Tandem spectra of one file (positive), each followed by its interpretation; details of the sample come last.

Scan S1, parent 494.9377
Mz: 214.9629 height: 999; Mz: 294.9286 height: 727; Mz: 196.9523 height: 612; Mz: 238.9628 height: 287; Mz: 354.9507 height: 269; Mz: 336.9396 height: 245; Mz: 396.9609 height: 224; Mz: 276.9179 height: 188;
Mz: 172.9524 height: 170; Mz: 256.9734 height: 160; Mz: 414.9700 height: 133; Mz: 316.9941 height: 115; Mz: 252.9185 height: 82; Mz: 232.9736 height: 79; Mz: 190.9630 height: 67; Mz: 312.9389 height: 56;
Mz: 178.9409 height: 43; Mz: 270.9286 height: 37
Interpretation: Reads as inorganic or metal-containing ion. tR 4.2 min.

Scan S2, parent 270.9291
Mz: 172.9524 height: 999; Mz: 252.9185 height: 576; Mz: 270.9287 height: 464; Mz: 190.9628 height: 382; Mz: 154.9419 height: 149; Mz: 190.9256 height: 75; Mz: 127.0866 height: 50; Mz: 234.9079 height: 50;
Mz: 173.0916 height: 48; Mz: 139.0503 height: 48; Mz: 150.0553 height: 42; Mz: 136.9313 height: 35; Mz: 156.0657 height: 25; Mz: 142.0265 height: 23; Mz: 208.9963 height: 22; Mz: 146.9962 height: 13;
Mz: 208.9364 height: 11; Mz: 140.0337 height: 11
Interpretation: Reads as inorganic or metal-containing ion. tR 4.2 min.

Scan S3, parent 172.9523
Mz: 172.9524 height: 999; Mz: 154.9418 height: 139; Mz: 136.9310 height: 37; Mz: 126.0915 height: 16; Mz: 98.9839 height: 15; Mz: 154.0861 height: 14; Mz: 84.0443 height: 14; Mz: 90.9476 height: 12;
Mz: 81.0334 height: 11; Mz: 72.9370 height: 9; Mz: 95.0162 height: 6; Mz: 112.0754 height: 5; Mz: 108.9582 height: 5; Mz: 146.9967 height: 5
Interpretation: Reads as iron adduct ion (FeC2H3N3O3+). tR 4.2 min.

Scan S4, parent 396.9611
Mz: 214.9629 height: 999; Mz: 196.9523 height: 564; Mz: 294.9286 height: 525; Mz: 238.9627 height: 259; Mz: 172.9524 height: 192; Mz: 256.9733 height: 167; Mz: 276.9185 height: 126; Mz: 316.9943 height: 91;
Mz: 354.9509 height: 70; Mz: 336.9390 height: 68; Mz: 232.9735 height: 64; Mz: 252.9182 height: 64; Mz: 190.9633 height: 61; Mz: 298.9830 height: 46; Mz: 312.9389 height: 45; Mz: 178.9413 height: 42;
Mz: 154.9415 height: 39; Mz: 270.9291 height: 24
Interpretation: Reads as inorganic or metal-containing ion. tR 4.2 min.

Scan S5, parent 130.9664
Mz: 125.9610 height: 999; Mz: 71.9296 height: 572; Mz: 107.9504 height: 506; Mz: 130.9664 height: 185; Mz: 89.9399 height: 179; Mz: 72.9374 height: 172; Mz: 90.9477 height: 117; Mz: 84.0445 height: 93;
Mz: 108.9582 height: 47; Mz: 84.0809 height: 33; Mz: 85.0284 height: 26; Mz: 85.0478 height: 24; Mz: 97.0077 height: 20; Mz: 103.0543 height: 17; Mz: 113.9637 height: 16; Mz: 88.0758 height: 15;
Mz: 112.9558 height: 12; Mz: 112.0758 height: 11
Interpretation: Reads as inorganic or metal-containing ion. tR 4.3 min.

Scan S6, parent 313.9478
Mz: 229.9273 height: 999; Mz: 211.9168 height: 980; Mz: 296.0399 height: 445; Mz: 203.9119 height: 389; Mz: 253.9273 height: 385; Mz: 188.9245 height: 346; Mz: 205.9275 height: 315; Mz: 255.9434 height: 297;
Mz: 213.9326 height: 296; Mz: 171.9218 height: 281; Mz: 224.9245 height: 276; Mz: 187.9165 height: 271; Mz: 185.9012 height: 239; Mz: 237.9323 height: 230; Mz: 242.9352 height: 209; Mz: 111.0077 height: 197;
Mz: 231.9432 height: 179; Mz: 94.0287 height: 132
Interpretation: Reads as inorganic or metal-containing ion. tR 4.3 min.

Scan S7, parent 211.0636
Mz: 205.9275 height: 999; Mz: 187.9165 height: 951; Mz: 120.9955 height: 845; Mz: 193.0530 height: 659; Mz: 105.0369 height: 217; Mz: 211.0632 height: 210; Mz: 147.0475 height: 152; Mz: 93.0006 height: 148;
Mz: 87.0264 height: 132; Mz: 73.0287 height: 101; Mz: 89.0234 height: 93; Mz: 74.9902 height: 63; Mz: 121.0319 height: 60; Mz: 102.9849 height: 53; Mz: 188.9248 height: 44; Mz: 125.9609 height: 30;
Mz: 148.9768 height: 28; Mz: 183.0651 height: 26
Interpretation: C7H15O5S+; most likely C7H14O5S as [M+H]+. No structure assigned. tR 4.3 min.
Assigned peaks: 73.0287 C3H5O2+ loss of C4H10O3S; 74.9902 C2H3OS+ loss of C5H12O4; 87.0264 C4H7S+ loss of C3H8O5; 89.0234 C3H5O3+ loss of C4H10O2S; 93.0006 C2H5O2S+ loss of C5H10O3; 102.9849 C3H3O2S+ loss of C4H12O3; 105.0369 C4H9OS+ loss of C3H6O4; 120.9955 C3H5O3S+ loss of C4H10O2; 121.0319 C4H9O2S+ loss of C3H6O3; 147.0475 C6H11O2S+ loss of CH2O2 + H2O; 193.0530 C7H13O4S+ loss of H2O; 211.0632 precursor

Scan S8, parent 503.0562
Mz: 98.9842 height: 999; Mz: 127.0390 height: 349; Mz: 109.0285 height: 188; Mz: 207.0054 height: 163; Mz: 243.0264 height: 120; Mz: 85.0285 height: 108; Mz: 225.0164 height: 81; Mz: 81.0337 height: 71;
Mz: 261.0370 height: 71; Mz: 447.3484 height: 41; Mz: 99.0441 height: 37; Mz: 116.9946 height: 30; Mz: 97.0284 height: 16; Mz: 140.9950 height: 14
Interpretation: [M+H]+ of C12H24O17P2; a weak lead is O=P(O)(O)OCC1OC(OC2C(COP(=O)(O)O)OC(O)C(O)C2O)C(O)C(O)C1O or something close to it. Class: Organooxygen compounds. tR 4.3 min.
Assigned peaks: 81.0337 C5H5O+; 85.0285 C4H5O2+; 98.9842 H4O4P+; 109.0285 C6H5O2+; 127.0390 C6H7O3+; 207.0054 C6H8O6P+; 225.0164 C6H10O7P+; 243.0264 C6H12O8P+; 261.0370 C6H14O9P+
Chance of each structure for C12H24O17P2 [M+H]+: O=P(O)(O)OCC1OC(OC2C(COP(=O)(O)O)OC(O)C(O)C2O)C(O)C(O)C1O, p=0.18; O=P(O)(O)OCC1OC(OC2OC(COP(=O)(O)O)C(O)C(O)C2O)C(O)C(O)C1O, p=0.10; O=P(O)(O)OCC1OC(OP(=O)(O)OCC2OC(O)C(O)C(O)C2O)C(O)C(O)C1O, p=0.09; O=C(COP(=O)(O)OCC(=O)C(O)C(O)C(O)COP(=O)(O)O)C(O)C(O)C(O)CO, p=0.09; O=P(O)(O)OC1C(O)C(O)C(O)C(O)C1OC1C(O)C(O)C(O)C(O)C1OP(=O)(O)O, p=0.05; none of these, p=0.49

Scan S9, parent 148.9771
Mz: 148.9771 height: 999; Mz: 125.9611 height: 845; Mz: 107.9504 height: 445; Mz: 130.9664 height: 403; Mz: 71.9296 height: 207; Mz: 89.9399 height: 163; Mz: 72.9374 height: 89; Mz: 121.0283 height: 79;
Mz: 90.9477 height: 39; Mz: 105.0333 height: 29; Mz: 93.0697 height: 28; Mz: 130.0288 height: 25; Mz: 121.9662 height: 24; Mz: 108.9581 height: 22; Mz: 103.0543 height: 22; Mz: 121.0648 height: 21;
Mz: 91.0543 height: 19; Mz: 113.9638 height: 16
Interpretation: Reads as iron adduct ion (FeC2H7NO3+). tR 4.4 min.

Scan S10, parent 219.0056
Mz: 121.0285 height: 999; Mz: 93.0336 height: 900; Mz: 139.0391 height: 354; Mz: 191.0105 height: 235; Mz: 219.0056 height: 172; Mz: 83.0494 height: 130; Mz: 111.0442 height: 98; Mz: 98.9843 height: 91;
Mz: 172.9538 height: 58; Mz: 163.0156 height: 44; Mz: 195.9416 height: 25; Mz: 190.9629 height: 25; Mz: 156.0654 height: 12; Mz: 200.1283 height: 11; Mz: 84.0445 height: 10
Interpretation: C7H8O6P+; most likely C7H7O6P as [M+H]+. No structure assigned. tR 4.4 min.
Assigned peaks: 83.0494 C5H7O+ loss of C2HO5P; 93.0336 C6H5O+ loss of CH3O5P; 98.9843 H4O4P+ loss of C7H4O2; 111.0442 C6H7O2+ loss of CHO4P; 121.0285 C7H5O2+ loss of H3PO4; 139.0391 C7H7O3+ loss of HPO3; 163.0156 C5H8O4P+ loss of C2O2; 191.0105 C6H8O5P+ loss of CO; 219.0056 precursor

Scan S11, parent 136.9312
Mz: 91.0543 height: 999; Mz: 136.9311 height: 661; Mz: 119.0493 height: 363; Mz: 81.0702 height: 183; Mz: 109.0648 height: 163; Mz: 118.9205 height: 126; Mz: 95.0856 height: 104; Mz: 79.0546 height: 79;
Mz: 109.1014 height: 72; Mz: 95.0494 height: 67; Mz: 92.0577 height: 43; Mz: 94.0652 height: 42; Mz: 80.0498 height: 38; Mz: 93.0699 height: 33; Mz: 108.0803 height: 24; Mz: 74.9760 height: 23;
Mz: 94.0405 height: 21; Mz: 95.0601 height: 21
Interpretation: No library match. Formula: undetermined. Losses from the precursor: H2O to 118.9205. tR 4.5 min.

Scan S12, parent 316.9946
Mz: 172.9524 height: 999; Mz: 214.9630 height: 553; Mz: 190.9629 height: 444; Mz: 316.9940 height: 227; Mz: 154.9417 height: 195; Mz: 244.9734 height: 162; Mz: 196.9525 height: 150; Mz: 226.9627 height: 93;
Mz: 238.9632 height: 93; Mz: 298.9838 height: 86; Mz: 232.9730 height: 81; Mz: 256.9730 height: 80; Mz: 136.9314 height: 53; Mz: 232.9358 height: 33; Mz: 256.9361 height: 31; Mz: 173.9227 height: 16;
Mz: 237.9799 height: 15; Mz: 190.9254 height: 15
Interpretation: Reads as inorganic or metal-containing ion. tR 4.5 min.

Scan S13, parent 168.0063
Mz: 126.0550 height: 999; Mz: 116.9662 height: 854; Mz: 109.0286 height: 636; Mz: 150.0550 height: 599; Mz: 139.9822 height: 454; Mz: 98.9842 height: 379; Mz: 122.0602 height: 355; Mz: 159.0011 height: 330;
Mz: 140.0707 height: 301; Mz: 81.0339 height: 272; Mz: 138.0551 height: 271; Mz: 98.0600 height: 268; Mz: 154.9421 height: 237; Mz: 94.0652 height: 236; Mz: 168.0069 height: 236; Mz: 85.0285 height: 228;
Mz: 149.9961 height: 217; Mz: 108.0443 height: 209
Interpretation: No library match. Formula: undetermined. Losses from the precursor: H2O to 149.9961. Fragments with one fitting formula: 85.0285 C4H5O2+. tR 4.5 min.

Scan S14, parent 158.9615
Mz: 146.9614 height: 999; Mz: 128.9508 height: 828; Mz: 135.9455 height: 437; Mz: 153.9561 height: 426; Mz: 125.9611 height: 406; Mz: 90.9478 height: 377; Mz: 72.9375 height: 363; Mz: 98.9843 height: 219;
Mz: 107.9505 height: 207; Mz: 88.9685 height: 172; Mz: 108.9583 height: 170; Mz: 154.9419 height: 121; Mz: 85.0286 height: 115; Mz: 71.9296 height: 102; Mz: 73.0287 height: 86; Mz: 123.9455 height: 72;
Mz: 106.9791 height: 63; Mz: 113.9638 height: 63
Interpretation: Reads as inorganic or metal-containing ion. tR 4.5 min.

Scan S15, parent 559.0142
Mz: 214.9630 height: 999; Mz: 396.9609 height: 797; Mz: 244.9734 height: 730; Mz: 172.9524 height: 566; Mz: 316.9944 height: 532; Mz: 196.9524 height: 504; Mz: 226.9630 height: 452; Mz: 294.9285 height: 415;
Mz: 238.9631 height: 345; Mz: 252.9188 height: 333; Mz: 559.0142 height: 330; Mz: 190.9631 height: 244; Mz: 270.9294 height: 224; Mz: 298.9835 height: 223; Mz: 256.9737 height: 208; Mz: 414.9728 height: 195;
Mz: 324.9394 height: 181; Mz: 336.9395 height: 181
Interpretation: Reads as inorganic or metal-containing ion. tR 4.6 min.

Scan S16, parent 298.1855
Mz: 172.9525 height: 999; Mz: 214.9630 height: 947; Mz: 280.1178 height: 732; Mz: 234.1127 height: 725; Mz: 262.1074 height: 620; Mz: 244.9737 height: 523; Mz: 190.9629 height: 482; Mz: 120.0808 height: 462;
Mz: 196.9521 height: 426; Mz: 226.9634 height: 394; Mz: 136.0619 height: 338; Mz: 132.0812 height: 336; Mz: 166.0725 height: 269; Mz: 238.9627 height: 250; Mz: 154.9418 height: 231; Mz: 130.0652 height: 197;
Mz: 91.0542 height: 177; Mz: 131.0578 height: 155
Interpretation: Best ion formula, uncertain: C12H28NO7+. This spectrum alone may not be enough to confirm it. Some main peaks are unassigned, so the spectrum may be mixed. tR 4.6 min.

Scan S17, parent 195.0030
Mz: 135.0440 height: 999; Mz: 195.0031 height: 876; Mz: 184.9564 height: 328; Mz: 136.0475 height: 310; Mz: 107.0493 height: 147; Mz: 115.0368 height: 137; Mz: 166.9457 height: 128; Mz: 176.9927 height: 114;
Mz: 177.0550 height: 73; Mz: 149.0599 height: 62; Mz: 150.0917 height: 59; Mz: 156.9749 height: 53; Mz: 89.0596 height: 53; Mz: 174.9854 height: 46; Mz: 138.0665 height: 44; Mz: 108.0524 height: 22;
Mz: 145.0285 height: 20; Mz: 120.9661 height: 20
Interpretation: Reads as calcium adduct ion (CaC7H9NOS+). tR 4.8 min.

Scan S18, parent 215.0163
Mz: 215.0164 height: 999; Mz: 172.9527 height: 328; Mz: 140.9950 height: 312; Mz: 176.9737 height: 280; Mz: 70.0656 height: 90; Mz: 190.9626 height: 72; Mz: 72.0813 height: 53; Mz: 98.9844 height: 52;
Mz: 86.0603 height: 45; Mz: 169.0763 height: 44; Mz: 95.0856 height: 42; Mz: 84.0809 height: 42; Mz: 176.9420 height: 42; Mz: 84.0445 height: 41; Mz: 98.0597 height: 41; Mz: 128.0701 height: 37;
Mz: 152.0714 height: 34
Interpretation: Reads as inorganic or metal-containing ion. This scan alone may not settle the call. tR 4.8 min.

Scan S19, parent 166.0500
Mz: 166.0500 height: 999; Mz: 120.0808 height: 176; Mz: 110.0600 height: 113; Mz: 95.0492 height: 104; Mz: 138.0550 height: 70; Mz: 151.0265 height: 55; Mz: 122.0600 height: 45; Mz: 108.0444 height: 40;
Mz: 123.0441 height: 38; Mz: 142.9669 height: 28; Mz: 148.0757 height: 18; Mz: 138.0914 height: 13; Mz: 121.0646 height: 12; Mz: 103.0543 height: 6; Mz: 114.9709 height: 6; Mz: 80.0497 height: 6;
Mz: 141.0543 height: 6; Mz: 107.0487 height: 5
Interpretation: C8H8NO3+; most likely C8H7NO3 as [M+H]+. No structure assigned. tR 4.8 min.
Assigned peaks: 95.0492 C6H7O+ loss of C2HNO2; 108.0444 C6H6NO+ loss of C2H2O2; 110.0600 C6H8NO+ loss of C2O2; 122.0600 C7H8NO+ loss of CO2; 123.0441 C7H7O2+ loss of HNCO; 138.0550 C7H8NO2+ loss of CO; 151.0265 C7H5NO3+•; 166.0500 precursor
Chance of each structure for C8H7NO3 [M+H]+: Coixol, COc1ccc2nc(O)oc2c1, p=0.46; 5-methoxy-3H-1,3-benzoxazol-2-one, COc1ccc2oc(=O)[nH]c2c1, p=0.11; none of these, p=0.43

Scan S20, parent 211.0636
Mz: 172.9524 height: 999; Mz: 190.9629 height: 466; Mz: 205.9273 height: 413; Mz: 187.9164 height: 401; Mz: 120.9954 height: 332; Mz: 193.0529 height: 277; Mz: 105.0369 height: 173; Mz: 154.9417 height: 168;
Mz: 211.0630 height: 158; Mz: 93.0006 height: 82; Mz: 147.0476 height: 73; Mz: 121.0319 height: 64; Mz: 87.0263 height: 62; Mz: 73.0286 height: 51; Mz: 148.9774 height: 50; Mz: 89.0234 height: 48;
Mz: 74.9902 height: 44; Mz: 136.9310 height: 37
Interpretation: C7H15O5S+; most likely C7H14O5S as [M+H]+. No structure assigned. Some main peaks are unassigned, so the spectrum may be mixed. tR 4.8 min.

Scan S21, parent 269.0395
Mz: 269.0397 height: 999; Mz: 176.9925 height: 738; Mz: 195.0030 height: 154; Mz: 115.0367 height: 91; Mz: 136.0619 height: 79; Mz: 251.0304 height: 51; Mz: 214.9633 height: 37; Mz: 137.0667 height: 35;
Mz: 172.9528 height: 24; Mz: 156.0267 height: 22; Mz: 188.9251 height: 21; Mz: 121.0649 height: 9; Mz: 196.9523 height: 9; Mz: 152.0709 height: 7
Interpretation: [M+Na]+ of C6H15O8P; best candidate, uncertain: glycero-3-phospho-(1'-glycerol), O=P(O)(OCC(O)CO)OCC(O)CO. tR 4.8 min.
Assigned peaks: 115.0367 C3H8NaO3+ loss of C3H7O5P; 176.9925 C3H7NaO5P+ loss of C3H8O3; 195.0030 C3H9NaO6P+ loss of C3H6O2; 269.0397 precursor
Chance of each structure for C6H15O8P [M+Na]+: glycero-3-phospho-(1'-glycerol), O=P(O)(OCC(O)CO)OCC(O)CO, p=0.51; bis(1,3-dihydroxypropan-2-yl) hydrogen phosphate, O=P(O)(OC(CO)CO)OC(CO)CO, p=0.07; O=P(O)(OCC(O)CO)OC(CO)CO, p=0.04; none of these, p=0.38

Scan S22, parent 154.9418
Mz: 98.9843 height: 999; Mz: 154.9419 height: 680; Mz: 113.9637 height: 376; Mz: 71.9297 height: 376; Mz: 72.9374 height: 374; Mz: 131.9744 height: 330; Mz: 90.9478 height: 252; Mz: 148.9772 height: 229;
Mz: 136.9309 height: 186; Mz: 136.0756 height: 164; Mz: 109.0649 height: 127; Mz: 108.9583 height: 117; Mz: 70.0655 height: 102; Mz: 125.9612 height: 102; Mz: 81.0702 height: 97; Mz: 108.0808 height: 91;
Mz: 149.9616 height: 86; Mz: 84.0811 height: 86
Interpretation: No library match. Formula: undetermined. Losses from the precursor: H2O to 136.9309. tR 4.9 min.

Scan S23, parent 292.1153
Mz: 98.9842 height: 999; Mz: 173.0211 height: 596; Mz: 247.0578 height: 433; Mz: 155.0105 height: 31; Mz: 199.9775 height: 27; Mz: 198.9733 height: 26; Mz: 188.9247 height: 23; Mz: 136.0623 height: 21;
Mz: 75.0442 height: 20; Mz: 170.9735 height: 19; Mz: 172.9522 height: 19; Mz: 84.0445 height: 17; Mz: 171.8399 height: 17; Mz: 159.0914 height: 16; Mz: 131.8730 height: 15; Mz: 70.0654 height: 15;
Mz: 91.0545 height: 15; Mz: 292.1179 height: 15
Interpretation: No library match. Candidate ion formulas, none certain: C8H23NO8P+, score 0.58; C13H19NNaO5+, score 0.12. Assuming C8H23NO8P+: peaks explained: 247.0578 C6H16O8P+, 173.0211 C3H10O6P+, 98.9842 H4O4P+. Losses from the precursor: C2H7N to 247.0578. tR 4.9 min.

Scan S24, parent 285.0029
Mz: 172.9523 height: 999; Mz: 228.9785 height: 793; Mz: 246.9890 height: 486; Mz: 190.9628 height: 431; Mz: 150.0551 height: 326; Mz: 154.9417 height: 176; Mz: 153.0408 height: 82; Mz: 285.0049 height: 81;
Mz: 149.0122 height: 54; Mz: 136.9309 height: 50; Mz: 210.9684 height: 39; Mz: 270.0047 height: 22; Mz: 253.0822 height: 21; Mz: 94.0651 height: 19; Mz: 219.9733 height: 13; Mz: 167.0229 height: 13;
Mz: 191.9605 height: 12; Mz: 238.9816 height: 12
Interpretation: Reads as inorganic or metal-containing ion. tR 5.0 min.

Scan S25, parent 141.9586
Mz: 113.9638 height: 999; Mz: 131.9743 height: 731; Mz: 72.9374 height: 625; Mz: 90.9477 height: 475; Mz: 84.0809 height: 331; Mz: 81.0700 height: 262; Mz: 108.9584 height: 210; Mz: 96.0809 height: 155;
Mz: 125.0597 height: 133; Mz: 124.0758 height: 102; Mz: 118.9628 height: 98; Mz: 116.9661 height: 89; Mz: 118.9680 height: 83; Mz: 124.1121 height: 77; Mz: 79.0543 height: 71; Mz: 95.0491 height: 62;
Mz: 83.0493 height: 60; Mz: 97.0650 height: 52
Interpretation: Reads as inorganic or metal-containing ion. tR 5.0 min.

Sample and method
Sample origin: Solanum lycopersicum
Instrument: Q Exactive
Material: Seedling
Method: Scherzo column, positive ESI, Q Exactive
Extract: methanol-water (1:1)
Time: 1 days post planting
Study: Tomato Endophyte Positive Mode
